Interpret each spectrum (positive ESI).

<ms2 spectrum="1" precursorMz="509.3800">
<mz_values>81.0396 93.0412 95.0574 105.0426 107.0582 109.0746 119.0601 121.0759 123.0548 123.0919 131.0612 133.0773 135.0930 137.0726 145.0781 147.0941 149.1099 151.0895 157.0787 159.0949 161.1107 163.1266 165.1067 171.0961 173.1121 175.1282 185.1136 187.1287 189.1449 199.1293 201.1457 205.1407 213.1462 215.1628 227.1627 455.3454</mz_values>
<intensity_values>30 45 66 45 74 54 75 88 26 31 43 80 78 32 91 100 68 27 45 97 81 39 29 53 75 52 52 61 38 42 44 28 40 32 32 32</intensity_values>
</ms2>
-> Mass differences fit 3 H2O to 455.3454. Small ions: 123.0919 C7H11N2+, 121.0759 C7H9N2+, 119.0601 C7H7N2+. Eluted at 232 s.

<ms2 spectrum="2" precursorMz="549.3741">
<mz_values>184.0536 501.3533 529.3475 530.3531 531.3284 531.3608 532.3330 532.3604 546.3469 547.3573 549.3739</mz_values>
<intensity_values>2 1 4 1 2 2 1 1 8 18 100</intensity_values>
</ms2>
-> Mass differences fit H2O to 531.3608. Ranked ion formulas (unconfirmed): C39H49O2+, score 0.86. If C39H49O2+: assigned ions: 531.3608 C39H47O+, 501.3533 C38H45+. Eluted at 228 s.

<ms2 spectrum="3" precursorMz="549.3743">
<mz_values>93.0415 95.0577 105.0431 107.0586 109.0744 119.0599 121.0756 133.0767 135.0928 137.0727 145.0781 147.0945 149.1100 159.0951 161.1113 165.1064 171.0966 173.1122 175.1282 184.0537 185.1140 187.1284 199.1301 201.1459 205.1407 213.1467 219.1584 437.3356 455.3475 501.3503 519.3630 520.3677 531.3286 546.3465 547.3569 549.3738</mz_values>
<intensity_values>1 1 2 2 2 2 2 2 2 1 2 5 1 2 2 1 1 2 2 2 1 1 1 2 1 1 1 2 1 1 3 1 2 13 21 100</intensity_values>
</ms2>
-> Mass differences fit CH2O to 519.3630. Small ions: 121.0756 C7H9N2+, 119.0599 C7H7N2+. Eluted at 238 s.

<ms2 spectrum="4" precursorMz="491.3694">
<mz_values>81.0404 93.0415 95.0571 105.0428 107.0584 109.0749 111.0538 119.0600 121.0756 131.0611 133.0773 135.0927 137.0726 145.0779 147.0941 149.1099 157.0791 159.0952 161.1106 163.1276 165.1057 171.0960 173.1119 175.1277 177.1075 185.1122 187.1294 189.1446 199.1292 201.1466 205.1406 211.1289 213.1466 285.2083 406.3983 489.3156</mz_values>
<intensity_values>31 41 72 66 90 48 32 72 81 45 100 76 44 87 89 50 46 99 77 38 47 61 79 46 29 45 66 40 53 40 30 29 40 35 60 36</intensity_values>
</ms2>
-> Small ions: 121.0756 C7H9N2+, 119.0600 C7H7N2+. Eluted at 233 s.

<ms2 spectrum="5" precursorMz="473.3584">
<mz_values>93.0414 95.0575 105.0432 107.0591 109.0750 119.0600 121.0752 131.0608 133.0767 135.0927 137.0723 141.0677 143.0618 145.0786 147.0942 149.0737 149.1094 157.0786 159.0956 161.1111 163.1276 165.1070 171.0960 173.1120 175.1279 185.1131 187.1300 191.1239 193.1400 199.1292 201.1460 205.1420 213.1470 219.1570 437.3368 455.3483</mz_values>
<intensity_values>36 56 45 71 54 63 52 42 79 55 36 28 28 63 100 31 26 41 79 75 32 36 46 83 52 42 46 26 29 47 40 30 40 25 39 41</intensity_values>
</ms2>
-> Mass differences fit H2O to 455.3483, 2 H2O to 437.3368. Small ions: 131.0608 C8H7N2+, 121.0752 C7H9N2+, 119.0600 C7H7N2+. Eluted at 224 s.

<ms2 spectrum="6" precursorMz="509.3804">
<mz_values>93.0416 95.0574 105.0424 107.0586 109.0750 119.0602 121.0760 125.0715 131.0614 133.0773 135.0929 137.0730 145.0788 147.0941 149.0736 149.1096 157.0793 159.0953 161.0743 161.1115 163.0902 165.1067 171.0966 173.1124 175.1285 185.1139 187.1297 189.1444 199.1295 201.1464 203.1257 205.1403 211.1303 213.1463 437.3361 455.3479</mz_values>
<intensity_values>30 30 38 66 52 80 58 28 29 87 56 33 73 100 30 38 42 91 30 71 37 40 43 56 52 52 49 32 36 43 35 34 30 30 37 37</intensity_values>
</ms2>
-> Mass differences fit 3 H2O to 455.3479. Small ions: 125.0715 C6H9N2O+, 121.0760 C7H9N2+, 119.0602 C7H7N2+. Eluted at 227 s.

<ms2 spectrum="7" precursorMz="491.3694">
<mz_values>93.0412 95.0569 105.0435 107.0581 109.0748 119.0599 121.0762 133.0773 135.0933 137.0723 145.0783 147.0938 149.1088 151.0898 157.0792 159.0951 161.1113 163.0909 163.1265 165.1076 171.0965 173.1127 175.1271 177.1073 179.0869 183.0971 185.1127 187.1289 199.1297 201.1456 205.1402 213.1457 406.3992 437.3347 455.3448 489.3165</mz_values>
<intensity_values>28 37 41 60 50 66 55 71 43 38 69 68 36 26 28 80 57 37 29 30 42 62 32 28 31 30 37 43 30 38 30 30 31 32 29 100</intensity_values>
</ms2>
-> Mass differences fit 3 H2O to 437.3347. Small ions: 121.0762 C7H9N2+, 119.0599 C7H7N2+. Eluted at 227 s.

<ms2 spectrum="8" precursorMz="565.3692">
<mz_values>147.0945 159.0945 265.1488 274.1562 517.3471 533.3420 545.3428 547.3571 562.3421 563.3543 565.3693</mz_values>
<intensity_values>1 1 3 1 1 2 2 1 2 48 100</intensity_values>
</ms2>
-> Ranked ion formulas (unconfirmed): C31H53N2O5S+, score 0.39. Eluted at 232 s.

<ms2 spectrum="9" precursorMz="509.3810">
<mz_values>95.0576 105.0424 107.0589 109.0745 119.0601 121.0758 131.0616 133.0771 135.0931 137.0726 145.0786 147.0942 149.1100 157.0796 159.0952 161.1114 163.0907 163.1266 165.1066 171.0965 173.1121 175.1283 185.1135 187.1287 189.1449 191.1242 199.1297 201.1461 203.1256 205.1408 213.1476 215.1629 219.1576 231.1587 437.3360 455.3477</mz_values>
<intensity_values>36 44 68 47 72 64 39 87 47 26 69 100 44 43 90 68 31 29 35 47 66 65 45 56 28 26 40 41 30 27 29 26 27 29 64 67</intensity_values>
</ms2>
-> Mass differences fit 3 H2O to 455.3477. Small ions: 121.0758 C7H9N2+, 119.0601 C7H7N2+. Eluted at 226 s.

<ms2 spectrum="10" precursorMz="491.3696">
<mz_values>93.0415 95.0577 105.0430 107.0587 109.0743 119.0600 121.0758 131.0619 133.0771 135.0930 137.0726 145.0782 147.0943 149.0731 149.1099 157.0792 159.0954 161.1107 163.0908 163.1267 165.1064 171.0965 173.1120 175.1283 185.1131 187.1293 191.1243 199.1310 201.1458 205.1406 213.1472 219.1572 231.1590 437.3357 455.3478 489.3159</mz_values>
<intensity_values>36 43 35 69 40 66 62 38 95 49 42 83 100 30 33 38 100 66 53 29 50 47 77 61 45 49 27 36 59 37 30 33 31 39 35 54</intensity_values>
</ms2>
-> Mass differences fit 2 H2O to 455.3478, 3 H2O to 437.3357. Small ions: 121.0758 C7H9N2+, 119.0600 C7H7N2+. Eluted at 225 s.

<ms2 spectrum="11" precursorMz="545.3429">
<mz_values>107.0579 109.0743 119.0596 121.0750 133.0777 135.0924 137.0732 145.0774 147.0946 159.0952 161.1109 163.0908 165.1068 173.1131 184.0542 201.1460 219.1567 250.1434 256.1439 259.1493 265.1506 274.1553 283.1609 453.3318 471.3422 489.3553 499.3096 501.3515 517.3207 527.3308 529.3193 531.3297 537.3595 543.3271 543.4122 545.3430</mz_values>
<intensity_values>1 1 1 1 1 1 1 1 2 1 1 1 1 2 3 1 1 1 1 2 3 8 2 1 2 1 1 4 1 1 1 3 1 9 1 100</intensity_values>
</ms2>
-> Mass differences fit H2O to 527.3308, CO2 to 501.3515, C2H2O3 to 471.3422. Small ions: 119.0596 C7H7N2+. Ranked ion formulas (unconfirmed): C31H49N2O4S+, score 0.10. Eluted at 232 s.

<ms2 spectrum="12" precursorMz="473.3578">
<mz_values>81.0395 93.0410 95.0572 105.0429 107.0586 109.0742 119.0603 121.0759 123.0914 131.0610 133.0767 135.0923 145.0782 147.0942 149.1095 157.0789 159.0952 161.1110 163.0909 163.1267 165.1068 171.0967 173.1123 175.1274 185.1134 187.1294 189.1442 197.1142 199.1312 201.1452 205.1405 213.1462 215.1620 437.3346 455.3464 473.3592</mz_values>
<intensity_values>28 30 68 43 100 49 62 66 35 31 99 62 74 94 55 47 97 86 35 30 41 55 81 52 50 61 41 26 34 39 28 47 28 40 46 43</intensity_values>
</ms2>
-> Mass differences fit H2O to 455.3464, 2 H2O to 437.3346. Small ions: 123.0914 C7H11N2+, 121.0759 C7H9N2+, 119.0603 C7H7N2+. Eluted at 232 s.

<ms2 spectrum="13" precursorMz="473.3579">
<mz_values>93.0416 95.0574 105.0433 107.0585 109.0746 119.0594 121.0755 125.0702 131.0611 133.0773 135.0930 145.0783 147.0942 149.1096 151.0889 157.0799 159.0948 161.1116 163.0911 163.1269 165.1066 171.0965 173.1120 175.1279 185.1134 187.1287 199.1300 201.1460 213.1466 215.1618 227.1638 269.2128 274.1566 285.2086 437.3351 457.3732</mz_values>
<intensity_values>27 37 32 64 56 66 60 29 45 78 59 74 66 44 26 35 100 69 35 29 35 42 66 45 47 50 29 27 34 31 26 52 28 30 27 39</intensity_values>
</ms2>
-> Mass differences fit 2 H2O to 437.3351. Small ions: 121.0755 C7H9N2+. Eluted at 237 s.

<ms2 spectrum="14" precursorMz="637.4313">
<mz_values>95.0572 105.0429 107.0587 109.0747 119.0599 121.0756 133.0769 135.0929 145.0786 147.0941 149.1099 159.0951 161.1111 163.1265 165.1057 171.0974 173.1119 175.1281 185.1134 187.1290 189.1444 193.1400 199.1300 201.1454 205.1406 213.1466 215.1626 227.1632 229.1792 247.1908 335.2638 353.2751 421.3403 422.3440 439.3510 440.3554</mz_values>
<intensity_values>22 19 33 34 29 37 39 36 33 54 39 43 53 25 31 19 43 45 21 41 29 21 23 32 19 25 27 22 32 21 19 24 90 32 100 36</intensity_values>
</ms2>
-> Small ions: 121.0756 C7H9N2+, 119.0599 C7H7N2+. Eluted at 228 s.

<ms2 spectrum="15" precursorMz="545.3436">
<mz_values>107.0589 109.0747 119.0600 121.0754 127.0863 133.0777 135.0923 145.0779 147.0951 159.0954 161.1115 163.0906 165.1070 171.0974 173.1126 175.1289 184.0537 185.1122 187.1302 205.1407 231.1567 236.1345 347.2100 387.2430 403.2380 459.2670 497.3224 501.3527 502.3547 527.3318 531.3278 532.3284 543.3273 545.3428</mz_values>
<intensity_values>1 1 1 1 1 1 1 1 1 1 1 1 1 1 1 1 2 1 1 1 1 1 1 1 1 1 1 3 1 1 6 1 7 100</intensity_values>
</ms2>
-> Mass differences fit H2O to 527.3318, CO2 to 501.3527. Small ions: 121.0754 C7H9N2+, 119.0600 C7H7N2+. Eluted at 234 s.

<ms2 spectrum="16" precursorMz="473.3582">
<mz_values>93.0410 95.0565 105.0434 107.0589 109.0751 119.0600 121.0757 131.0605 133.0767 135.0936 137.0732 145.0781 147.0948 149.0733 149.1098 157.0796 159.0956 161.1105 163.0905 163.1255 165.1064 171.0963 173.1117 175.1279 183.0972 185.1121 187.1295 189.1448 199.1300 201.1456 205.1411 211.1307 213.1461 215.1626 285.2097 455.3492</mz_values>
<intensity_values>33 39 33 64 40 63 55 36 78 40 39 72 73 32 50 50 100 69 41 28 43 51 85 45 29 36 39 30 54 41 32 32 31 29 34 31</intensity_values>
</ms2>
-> Small ions: 131.0605 C8H7N2+, 121.0757 C7H9N2+, 119.0600 C7H7N2+. Eluted at 227 s.

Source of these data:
Source: Cortinarius causticus
Acquired on: impact HD
Setting: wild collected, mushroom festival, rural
Material: mushroom fruiting body tissue
Extract: methanol
Dataset: Mount Pisgah Mushrooms 2019 Samples
